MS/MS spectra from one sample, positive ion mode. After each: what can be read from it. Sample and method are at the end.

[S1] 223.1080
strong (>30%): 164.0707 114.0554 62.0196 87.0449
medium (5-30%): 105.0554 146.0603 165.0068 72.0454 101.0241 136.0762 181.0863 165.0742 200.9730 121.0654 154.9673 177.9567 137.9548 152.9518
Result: Assigned ions: 164.0707 C9H10NO2+, 146.0603 C9H8NO+, 114.0554 C5H8NO2+, 105.0554 C4H9O3+, 87.0449 C4H7O2+, 72.0454 C3H6NO+. Tentative composition C11H15N2O3+. RT = 2.7 min.
Candidates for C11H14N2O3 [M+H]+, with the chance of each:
N-[3-(2-amino-4-hydroxyphenyl)-3-oxopropyl]acetamide, CC(=O)NCCC(=O)c1ccc(O)cc1N: 0.20
CC(=O)NCCC(=O)c1cccc(O)c1N: 0.03
something else: 0.77

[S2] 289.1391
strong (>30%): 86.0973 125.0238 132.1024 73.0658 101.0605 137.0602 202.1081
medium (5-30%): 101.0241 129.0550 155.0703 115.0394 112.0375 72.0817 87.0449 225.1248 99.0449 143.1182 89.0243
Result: Losses from the precursor: CH2O2 + H2O to 225.1248. Assigned ions: 125.0238 C6H5O3+, 86.0973 C5H12N+. Tentative composition C12H21N2O6+. RT = 2.7 min

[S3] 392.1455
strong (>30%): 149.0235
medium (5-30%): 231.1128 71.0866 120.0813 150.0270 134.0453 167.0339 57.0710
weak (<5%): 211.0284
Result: By mass alone: 120.0813 C8H10N+. Formula candidates: C18H22N3O7+ 0.22. RT = 2.8 min

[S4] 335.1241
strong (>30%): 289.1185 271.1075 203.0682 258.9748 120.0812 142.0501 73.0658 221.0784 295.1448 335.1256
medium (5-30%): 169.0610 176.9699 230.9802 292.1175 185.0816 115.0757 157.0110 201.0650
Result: By mass alone: 169.0610 C7H9N2O3+, 142.0501 C6H8NO3+, 120.0812 C8H10N+, 115.0757 C6H11O2+. RT = 2.9 min

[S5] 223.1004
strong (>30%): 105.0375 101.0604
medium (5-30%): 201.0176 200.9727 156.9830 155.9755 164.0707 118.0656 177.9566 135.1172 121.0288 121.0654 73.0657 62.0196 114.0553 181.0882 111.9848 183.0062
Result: By mass alone: 135.1172 C10H15+, 118.0656 C8H8N+, 101.0604 C5H9O2+, 73.0657 C4H9O+. Formula candidates: C9H19O4S+ 0.16. RT = 2.8 min

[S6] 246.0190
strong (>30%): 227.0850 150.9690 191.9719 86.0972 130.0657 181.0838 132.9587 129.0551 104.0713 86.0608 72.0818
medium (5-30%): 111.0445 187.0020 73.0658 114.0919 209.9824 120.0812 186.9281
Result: By mass alone: 111.0445 C6H7O2+, 86.0608 C4H8NO+. RT = 2.8 min

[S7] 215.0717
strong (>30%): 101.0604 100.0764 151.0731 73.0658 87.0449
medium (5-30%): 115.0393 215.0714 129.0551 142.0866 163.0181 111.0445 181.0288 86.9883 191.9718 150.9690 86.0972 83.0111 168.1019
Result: By mass alone: 142.0866 C7H12NO2+, 100.0764 C5H10NO+, 86.0972 C5H12N+, 73.0658 C4H9O+. RT = 2.8 min

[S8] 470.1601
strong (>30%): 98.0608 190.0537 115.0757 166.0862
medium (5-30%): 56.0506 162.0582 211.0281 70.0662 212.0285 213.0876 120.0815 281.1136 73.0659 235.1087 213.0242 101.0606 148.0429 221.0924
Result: By mass alone: 120.0815 C8H10N+, 115.0757 C6H11O2+, 101.0606 C5H9O2+, 98.0608 C5H8NO+. RT = 2.8 min

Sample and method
Sample origin: Fusarium fujikuroi
Acquired on: Q Exactive
Sample metadata: medium: low-nitrogen ICI medium (6 mM NH4NO3); treatment: conditioned medium of R. solanacearum GMI1000 (ralsolamycin producer); material: culture extract
Study: Fusarium
